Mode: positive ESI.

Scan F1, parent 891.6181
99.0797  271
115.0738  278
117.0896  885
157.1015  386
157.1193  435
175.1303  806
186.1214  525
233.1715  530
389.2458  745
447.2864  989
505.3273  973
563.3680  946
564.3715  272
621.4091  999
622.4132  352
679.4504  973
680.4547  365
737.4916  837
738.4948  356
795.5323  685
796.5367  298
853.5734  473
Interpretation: By mass alone: 157.1015 C12H13+. Eluted at 648 s.

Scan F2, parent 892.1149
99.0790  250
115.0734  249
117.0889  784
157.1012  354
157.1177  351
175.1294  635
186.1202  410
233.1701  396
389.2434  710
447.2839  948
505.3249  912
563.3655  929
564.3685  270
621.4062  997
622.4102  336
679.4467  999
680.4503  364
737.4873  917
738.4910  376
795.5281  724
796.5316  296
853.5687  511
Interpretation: By mass alone: 157.1012 C12H13+. Eluted at 655 s.

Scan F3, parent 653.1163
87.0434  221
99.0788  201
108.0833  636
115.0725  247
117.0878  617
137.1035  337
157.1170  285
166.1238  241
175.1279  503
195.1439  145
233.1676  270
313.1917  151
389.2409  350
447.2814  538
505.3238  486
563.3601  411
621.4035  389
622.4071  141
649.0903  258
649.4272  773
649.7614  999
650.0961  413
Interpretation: By mass alone: 166.1238 C10H16NO+, 87.0434 C4H7O2+. Eluted at 690 s.

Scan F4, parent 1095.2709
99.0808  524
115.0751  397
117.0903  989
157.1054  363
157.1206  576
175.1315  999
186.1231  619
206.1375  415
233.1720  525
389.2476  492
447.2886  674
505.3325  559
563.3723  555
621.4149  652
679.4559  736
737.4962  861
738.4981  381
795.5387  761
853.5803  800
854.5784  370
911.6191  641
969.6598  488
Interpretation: By mass alone: 99.0808 C6H11O+. Eluted at 774 s.

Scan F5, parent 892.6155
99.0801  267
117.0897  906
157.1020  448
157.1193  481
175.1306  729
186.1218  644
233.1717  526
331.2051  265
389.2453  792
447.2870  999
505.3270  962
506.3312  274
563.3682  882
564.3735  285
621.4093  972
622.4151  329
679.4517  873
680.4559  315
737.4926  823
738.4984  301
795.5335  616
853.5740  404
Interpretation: By mass alone: 157.1020 C12H13+. Eluted at 646 s.

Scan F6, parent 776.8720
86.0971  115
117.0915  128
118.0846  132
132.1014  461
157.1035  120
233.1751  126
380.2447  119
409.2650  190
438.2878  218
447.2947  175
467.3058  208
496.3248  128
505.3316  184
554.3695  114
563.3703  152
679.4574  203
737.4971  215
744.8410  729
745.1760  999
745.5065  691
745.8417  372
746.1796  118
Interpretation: By mass alone: 117.0915 C6H13O2+, 86.0971 C5H12N+. Eluted at 778 s.

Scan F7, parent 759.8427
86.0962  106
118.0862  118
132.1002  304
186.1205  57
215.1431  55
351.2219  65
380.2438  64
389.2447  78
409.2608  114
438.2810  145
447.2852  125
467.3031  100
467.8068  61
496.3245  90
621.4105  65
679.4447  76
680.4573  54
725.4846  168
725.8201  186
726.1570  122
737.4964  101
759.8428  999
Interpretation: By mass alone: 118.0862 C5H12NO2+, 86.0962 C5H12N+. Eluted at 755 s.

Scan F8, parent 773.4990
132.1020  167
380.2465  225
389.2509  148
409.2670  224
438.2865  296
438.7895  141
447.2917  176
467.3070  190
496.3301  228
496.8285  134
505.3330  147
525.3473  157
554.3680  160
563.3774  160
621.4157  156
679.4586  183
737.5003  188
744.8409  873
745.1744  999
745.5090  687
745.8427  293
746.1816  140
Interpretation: Unknown. Eluted at 783 s.

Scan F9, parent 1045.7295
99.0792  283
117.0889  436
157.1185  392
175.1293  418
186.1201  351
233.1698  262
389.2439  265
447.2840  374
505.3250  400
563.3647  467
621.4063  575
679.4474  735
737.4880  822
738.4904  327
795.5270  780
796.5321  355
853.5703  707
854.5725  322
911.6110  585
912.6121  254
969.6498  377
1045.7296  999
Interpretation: Not annotated. Eluted at 727 s.

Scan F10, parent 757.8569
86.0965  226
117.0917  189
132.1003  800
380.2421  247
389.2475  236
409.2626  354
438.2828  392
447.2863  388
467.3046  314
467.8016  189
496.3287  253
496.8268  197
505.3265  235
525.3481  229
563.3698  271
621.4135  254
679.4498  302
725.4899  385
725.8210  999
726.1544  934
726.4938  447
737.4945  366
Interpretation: By mass alone: 117.0917 C6H13O2+, 86.0965 C5H12N+. Eluted at 757 s.

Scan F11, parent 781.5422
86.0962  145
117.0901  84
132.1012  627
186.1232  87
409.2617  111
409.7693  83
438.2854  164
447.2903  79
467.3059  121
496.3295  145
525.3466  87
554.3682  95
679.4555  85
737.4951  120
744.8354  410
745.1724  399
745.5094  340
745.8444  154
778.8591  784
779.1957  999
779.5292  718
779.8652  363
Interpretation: By mass alone: 86.0962 C5H12N+. Eluted at 774 s.

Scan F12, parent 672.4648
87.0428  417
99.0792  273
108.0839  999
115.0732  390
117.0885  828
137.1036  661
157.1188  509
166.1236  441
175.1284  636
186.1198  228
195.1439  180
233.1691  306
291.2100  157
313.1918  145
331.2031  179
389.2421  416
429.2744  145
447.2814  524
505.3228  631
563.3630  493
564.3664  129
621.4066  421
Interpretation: By mass alone: 166.1236 C10H16NO+. Eluted at 710 s.

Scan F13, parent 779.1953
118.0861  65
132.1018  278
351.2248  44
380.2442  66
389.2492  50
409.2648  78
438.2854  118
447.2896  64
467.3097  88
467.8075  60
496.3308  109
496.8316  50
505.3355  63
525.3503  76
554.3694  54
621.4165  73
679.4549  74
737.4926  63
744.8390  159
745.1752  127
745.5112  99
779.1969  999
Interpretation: By mass alone: 118.0861 C5H12NO2+. Eluted at 779 s.

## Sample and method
Source given for the study: food fermentation metagenome
Acquired on: maXis
Study design: Untargeted metabolomics survey of fermented liquids, beverages and infant formulas from the Global FoodOmics project, extracted with ethanol. The runs cover many different food types with no treatment design; blanks and standard mixes are included.
Preparation in this study: Standard ethanol extraction; C18 reversed-phase UHPLC, Bruker maXis Impact QTOF, positive polarity LC-MS/MS.
Extract: ethanol
Food category: Yeast
Material: European Ale Yeast
Method: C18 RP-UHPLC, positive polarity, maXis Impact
Data set: GFOP - Food - Plate18 fermentedLQ
